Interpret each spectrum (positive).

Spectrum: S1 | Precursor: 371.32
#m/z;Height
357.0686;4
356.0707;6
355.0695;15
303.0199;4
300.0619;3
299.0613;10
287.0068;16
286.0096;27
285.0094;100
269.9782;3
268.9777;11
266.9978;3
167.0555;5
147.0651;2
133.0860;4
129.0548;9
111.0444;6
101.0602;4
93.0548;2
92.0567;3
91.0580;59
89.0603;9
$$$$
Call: Reads as siloxane background ion. Eluted at 918 s.

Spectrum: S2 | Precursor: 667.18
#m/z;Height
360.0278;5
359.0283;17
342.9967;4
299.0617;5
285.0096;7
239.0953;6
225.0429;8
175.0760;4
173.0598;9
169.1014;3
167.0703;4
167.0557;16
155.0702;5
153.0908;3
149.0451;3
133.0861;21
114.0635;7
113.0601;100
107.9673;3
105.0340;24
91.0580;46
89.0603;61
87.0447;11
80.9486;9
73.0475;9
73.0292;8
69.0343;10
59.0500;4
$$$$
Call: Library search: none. Formula: undetermined. By mass alone: 113.0601 C6H9O2+, 89.0603 C4H9O2+, 87.0447 C4H7O2+, 73.0292 C3H5O2+, 69.0343 C4H5O+. Possible markers: 89.0603 (polyethylene glycol unit). Eluted at 929 s.

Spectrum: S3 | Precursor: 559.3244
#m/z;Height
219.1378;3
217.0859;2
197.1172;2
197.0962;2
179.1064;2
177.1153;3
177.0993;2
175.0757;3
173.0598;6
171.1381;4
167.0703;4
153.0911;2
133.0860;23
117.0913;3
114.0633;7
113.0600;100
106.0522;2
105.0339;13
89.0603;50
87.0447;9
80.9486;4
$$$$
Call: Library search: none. Formula: undetermined. By mass alone: 113.0600 C6H9O2+, 89.0603 C4H9O2+, 87.0447 C4H7O2+. Possible markers: 89.0603 (polyethylene glycol unit). Eluted at 915 s.

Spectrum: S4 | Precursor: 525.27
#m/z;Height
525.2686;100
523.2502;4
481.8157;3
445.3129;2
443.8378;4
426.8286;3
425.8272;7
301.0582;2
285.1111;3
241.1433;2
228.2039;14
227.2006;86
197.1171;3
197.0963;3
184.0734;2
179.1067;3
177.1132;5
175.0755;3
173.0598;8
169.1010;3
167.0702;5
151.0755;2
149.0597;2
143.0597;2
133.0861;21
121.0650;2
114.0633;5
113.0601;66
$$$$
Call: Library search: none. Formula: undetermined. By mass alone: 113.0601 C6H9O2+. Eluted at 929 s.

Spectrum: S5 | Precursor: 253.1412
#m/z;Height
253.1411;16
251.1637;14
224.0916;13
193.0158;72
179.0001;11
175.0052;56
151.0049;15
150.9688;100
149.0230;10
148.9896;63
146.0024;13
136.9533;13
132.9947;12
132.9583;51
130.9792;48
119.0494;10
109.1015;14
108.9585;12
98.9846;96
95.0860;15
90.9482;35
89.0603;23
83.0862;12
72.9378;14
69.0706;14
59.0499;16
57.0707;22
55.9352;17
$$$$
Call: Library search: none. Formula: undetermined. By mass alone: 109.1015 C8H13+, 95.0860 C7H11+, 89.0603 C4H9O2+, 83.0862 C6H11+, 69.0706 C5H9+, 59.0499 C3H7O+, 57.0707 C4H9+. Possible markers: 89.0603 (polyethylene glycol unit). Eluted at 918 s.

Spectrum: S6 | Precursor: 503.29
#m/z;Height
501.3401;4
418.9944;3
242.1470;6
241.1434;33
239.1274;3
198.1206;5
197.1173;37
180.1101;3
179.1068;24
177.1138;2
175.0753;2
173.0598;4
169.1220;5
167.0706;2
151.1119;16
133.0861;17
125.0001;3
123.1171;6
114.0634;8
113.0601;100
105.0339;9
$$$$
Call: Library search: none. Formula: undetermined. By mass alone: 123.1171 C9H15+, 113.0601 C6H9O2+. Eluted at 925 s.

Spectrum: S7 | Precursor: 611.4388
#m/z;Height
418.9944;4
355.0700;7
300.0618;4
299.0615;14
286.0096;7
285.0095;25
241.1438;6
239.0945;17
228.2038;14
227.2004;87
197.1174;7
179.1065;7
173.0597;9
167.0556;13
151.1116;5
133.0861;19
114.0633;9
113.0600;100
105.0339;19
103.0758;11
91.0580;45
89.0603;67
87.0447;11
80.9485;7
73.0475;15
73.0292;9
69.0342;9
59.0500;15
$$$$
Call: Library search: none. Formula: undetermined. By mass alone: 113.0600 C6H9O2+, 103.0758 C5H11O2+, 89.0603 C4H9O2+, 87.0447 C4H7O2+, 73.0292 C3H5O2+, 69.0342 C4H5O+, 59.0500 C3H7O+. Possible markers: 89.0603 (polyethylene glycol unit). Eluted at 919 s.

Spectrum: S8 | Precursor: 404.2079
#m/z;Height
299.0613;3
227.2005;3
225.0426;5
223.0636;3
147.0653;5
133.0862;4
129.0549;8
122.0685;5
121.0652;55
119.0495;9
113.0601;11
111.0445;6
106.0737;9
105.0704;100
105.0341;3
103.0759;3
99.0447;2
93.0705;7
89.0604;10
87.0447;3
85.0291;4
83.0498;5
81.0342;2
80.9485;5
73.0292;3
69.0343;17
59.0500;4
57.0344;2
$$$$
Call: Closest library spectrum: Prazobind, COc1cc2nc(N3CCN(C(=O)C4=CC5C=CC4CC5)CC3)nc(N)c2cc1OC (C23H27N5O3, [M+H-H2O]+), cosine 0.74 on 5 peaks; too weak to name it. Formula: undetermined. By mass alone: 129.0549 C6H9O3+, 121.0652 C8H9O+, 113.0601 C6H9O2+, 111.0445 C6H7O2+, 105.0704 C8H9+, 93.0705 C7H9+, 89.0604 C4H9O2+, 69.0343 C4H5O+. Eluted at 925 s.

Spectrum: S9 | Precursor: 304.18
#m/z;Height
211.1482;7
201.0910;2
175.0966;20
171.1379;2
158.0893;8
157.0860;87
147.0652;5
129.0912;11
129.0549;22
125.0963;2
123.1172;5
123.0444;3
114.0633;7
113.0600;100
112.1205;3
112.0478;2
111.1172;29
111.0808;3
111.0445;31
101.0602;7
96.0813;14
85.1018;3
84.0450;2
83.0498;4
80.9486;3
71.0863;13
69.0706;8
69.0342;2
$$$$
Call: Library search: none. Formula: undetermined. By mass alone: 129.0912 C7H13O2+, 123.1172 C9H15+, 113.0600 C6H9O2+, 111.1172 C8H15+, 111.0445 C6H7O2+, 101.0602 C5H9O2+, 96.0813 C6H10N+, 71.0863 C5H11+, 69.0706 C5H9+. Eluted at 928 s.

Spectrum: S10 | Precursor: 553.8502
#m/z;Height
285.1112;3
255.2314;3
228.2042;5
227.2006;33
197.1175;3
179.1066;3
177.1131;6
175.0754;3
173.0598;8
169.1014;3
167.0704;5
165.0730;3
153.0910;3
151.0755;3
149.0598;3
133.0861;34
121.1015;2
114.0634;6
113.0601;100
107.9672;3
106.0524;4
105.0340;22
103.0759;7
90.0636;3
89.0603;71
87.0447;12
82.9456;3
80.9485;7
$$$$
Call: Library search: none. Formula: undetermined. By mass alone: 113.0601 C6H9O2+, 103.0759 C5H11O2+, 89.0603 C4H9O2+, 87.0447 C4H7O2+. Possible markers: 89.0603 (polyethylene glycol unit). Eluted at 924 s.

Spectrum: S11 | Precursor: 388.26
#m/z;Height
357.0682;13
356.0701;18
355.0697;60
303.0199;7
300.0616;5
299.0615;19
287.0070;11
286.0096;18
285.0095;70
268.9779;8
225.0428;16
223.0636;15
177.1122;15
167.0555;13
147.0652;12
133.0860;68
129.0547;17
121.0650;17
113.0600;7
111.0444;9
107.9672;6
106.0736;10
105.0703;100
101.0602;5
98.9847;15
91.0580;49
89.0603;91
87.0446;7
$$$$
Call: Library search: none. Formula: undetermined. By mass alone: 121.0650 C8H9O+, 113.0600 C6H9O2+, 111.0444 C6H7O2+, 105.0703 C8H9+, 101.0602 C5H9O2+, 89.0603 C4H9O2+, 87.0446 C4H7O2+. Possible markers: 89.0603 (polyethylene glycol unit). Eluted at 927 s.

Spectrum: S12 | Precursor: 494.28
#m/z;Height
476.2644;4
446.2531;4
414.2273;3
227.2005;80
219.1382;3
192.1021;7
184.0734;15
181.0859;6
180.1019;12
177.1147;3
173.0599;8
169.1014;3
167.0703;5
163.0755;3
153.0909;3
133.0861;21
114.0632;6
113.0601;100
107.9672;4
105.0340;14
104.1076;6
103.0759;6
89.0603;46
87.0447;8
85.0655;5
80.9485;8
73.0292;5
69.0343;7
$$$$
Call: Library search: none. Formula: undetermined. By mass alone: 113.0601 C6H9O2+, 104.1076 C5H14NO+, 103.0759 C5H11O2+, 89.0603 C4H9O2+, 87.0447 C4H7O2+, 85.0655 C5H9O+, 69.0343 C4H5O+. Possible markers: 89.0603 (polyethylene glycol unit). Eluted at 919 s.

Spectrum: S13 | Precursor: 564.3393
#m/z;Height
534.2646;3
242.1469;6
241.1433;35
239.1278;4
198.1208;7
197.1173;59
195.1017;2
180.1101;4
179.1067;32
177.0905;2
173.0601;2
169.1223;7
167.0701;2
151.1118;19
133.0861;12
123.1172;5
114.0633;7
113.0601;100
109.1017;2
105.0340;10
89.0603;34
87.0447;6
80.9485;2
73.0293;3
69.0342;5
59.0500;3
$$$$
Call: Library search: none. Formula: undetermined. By mass alone: 123.1172 C9H15+, 113.0601 C6H9O2+, 89.0603 C4H9O2+, 87.0447 C4H7O2+. Possible markers: 89.0603 (polyethylene glycol unit). Eluted at 917 s.

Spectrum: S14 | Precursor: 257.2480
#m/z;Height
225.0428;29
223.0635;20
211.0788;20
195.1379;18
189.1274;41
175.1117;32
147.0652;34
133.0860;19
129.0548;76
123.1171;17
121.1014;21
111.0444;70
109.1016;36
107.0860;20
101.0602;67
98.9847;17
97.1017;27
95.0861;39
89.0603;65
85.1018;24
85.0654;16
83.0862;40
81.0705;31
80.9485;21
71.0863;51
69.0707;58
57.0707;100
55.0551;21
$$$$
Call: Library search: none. Formula: undetermined. By mass alone: 101.0602 C5H9O2+, 97.1017 C7H13+, 89.0603 C4H9O2+, 85.1018 C6H13+, 85.0654 C5H9O+, 83.0862 C6H11+, 71.0863 C5H11+, 69.0707 C5H9+. Possible markers: 89.0603 (polyethylene glycol unit). Eluted at 918 s.

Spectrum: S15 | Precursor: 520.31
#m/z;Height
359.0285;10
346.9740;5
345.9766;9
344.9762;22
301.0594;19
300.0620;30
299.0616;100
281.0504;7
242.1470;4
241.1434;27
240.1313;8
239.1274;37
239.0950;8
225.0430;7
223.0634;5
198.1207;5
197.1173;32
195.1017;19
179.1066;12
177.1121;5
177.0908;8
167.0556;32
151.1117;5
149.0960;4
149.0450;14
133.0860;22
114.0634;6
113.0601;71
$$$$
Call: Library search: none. Formula: undetermined. By mass alone: 149.0450 C5H9O5+, 113.0601 C6H9O2+. Eluted at 918 s.

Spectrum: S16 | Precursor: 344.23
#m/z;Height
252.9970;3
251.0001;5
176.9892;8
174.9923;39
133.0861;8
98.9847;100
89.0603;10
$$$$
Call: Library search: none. Formula: undetermined. By mass alone: 89.0603 C4H9O2+. Eluted at 930 s.

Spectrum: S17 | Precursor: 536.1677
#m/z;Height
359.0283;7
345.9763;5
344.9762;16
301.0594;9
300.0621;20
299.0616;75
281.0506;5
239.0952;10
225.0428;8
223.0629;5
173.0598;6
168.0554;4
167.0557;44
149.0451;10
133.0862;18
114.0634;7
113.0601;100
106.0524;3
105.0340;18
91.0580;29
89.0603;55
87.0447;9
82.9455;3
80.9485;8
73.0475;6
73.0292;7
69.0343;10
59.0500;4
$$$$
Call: Reads as siloxane background ion. This scan alone may not settle the call. Eluted at 925 s.

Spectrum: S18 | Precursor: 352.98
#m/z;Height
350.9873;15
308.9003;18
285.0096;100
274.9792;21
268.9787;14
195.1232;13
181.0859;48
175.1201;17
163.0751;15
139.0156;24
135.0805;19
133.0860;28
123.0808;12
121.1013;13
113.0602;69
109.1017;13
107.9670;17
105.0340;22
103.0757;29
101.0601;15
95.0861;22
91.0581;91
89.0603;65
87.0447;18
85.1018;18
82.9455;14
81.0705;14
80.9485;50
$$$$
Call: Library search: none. Formula: undetermined. By mass alone: 123.0808 C8H11O+, 121.1013 C9H13+, 113.0602 C6H9O2+, 109.1017 C8H13+, 103.0757 C5H11O2+, 101.0601 C5H9O2+, 95.0861 C7H11+, 89.0603 C4H9O2+, 87.0447 C4H7O2+, 85.1018 C6H13+, 81.0705 C6H9+. Possible markers: 89.0603 (polyethylene glycol unit). Eluted at 923 s.

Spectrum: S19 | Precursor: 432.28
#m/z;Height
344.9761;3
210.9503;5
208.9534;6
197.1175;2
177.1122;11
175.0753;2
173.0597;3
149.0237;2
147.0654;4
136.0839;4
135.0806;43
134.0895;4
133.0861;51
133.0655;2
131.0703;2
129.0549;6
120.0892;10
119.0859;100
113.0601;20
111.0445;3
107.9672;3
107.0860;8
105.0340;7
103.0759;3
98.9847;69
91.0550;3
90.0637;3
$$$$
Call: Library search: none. Formula: undetermined. By mass alone: 129.0549 C6H9O3+, 119.0859 C9H11+, 113.0601 C6H9O2+, 107.0860 C8H11+. Eluted at 916 s.

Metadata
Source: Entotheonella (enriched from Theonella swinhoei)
MS platform: Q Exactive
Title: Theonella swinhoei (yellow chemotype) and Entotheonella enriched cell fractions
